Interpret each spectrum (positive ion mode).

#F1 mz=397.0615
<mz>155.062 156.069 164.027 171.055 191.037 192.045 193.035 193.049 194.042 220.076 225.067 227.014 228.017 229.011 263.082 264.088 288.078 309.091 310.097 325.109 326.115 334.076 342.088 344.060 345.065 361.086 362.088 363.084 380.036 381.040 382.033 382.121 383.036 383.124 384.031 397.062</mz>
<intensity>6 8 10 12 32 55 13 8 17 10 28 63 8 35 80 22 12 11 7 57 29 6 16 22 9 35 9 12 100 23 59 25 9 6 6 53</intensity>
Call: Ion C20H15Cl2N4O+, likely [M+H]+ of C20H14Cl2N4O; structure open. RT = 10.5 min

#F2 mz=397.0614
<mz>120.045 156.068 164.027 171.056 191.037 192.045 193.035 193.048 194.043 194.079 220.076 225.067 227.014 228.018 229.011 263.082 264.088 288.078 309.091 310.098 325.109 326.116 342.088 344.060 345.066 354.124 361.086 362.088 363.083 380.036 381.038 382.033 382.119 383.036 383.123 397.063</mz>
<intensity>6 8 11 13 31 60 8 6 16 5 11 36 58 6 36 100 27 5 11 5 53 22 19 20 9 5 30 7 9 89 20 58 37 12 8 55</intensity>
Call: Ion C20H15Cl2N4O+, likely [M+H]+ of C20H14Cl2N4O; structure open. RT = 10.5 min

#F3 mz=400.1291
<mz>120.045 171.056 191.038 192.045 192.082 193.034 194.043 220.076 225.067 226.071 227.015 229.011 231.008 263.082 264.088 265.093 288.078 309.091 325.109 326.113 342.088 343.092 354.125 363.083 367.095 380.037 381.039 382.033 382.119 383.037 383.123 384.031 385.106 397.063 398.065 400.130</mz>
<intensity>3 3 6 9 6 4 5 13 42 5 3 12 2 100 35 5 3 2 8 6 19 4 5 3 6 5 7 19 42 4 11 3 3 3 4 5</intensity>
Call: Ion C23H18N3O4+, likely [M+H]+ of C23H17N3O4; structure open. RT = 10.5 min.
Fragment ions: m/z 400.130 C23H18N3O4+ precursor; m/z 382.119 C23H16N3O3+ (loss of H2O); m/z 354.125 C22H16N3O2+ (loss of CH2O2); m/z 342.088 C20H12N3O3+ (loss of C3H6O); m/z 263.082 C16H11N2O2+; m/z 225.067 C13H9N2O2+; m/z 220.076 C15H10NO+; m/z 192.082 C14H10N+

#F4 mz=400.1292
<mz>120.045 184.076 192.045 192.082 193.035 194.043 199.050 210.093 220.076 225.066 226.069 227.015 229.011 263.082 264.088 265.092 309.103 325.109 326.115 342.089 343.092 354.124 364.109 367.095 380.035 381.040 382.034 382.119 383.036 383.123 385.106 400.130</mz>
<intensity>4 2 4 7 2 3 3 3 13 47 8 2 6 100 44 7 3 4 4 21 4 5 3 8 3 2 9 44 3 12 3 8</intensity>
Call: Ion C23H18N3O4+, likely [M+H]+ of C23H17N3O4; structure open. RT = 10.6 min.
Fragment ions: m/z 400.130 C23H18N3O4+ precursor; m/z 382.119 C23H16N3O3+ (loss of H2O); m/z 354.124 C22H16N3O2+ (loss of CH2O2); m/z 342.089 C20H12N3O3+ (loss of C3H6O); m/z 263.082 C16H11N2O2+; m/z 225.066 C13H9N2O2+; m/z 220.076 C15H10NO+; m/z 192.082 C14H10N+

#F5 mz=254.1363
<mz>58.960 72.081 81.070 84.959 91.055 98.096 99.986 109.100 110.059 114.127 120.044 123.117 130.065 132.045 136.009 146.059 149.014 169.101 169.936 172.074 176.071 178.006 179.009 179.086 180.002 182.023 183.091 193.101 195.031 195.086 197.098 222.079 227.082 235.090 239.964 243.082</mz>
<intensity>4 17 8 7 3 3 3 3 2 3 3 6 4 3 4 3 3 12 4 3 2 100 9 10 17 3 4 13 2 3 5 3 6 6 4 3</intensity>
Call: By mass alone: 123.117 C9H15+, 81.070 C6H9+, 72.081 C4H10N+. RT = 10.6 min

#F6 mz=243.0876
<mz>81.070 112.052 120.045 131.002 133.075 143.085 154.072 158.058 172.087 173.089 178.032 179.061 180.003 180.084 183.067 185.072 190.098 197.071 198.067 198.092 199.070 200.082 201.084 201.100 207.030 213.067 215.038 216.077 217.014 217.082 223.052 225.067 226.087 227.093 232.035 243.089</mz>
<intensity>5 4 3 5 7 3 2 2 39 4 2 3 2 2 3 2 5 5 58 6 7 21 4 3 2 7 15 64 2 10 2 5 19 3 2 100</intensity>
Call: [M+H]+ of C12H10N4O2, probably lumichrome, Cc1cc2nc3[nH]c(=O)[nH]c(=O)c3nc2cc1C. RT = 10.6 min.
Fragment ions: m/z 243.089 C12H11N4O2+ precursor; m/z 226.087 C12H10N4O+•; m/z 216.077 C11H10N3O2+ (loss of HCN); m/z 200.082 C11H10N3O+ (loss of HNCO); m/z 198.067 C11H8N3O+ (loss of CH3NO); m/z 183.067 C10H7N4+ (loss of C2H4O2); m/z 172.087 C10H10N3+ (loss of C2HNO2); m/z 120.045 C7H6NO+; m/z 112.052 C4H6N3O+
Possible structures for C12H10N4O2 [M+H]+ (probability): lumichrome, Cc1cc2nc3[nH]c(=O)[nH]c(=O)c3nc2cc1C 0.77; 8,9-dimethyl-1H-pyrimido[5,4-c]cinnoline-2,4-dione, Cc1cc2nnc3c(=O)[nH]c(=O)[nH]c3c2cc1C 0.04; 6,9-dimethyl-1H-benzo[g]pteridine-2,4-dione, Cc1ccc(C)c2nc3c(=O)[nH]c(=O)[nH]c3nc12 0.03; other 0.16

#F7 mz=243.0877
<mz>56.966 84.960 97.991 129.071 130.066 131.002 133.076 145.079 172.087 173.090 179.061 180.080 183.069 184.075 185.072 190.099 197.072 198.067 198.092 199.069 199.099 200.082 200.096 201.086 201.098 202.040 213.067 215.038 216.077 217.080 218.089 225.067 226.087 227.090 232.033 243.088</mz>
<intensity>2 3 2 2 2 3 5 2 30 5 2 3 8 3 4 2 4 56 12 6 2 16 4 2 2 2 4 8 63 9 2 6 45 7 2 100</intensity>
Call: [M+H]+ of C12H10N4O2, probably lumichrome, Cc1cc2nc3[nH]c(=O)[nH]c(=O)c3nc2cc1C. RT = 10.6 min.
Fragment ions: m/z 243.088 C12H11N4O2+ precursor; m/z 216.077 C11H10N3O2+ (loss of HCN); m/z 200.082 C11H10N3O+ (loss of HNCO); m/z 198.067 C11H8N3O+ (loss of CH3NO); m/z 185.072 C11H9N2O+ (loss of CH2N2O); m/z 172.087 C10H10N3+ (loss of C2HNO2); m/z 133.076 C8H9N2+
Possible structures for C12H10N4O2 [M+H]+ (probability): lumichrome, Cc1cc2nc3[nH]c(=O)[nH]c(=O)c3nc2cc1C 0.75; 8,9-dimethyl-1H-pyrimido[5,4-c]cinnoline-2,4-dione, Cc1cc2nnc3c(=O)[nH]c(=O)[nH]c3c2cc1C 0.04; 6,9-dimethyl-1H-benzo[g]pteridine-2,4-dione, Cc1ccc(C)c2nc3c(=O)[nH]c(=O)[nH]c3nc12 0.03; other 0.18

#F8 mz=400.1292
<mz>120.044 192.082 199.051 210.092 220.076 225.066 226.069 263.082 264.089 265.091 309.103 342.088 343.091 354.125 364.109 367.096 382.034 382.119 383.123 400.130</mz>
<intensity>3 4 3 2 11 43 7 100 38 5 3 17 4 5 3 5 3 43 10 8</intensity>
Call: Ion C23H18N3O4+, likely [M+H]+ of C23H17N3O4; structure open. RT = 10.6 min.
Fragment ions: m/z 400.130 C23H18N3O4+ precursor; m/z 382.119 C23H16N3O3+ (loss of H2O); m/z 354.125 C22H16N3O2+ (loss of CH2O2); m/z 342.088 C20H12N3O3+ (loss of C3H6O); m/z 264.089 C16H12N2O2+•; m/z 263.082 C16H11N2O2+; m/z 225.066 C13H9N2O2+; m/z 220.076 C15H10NO+; m/z 192.082 C14H10N+

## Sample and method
Species: Pseudomonas aurantiaca
Mass spectrometer: maXis
Preparation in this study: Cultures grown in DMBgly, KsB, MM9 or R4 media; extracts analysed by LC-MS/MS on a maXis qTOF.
Strain: PB-St2
Title: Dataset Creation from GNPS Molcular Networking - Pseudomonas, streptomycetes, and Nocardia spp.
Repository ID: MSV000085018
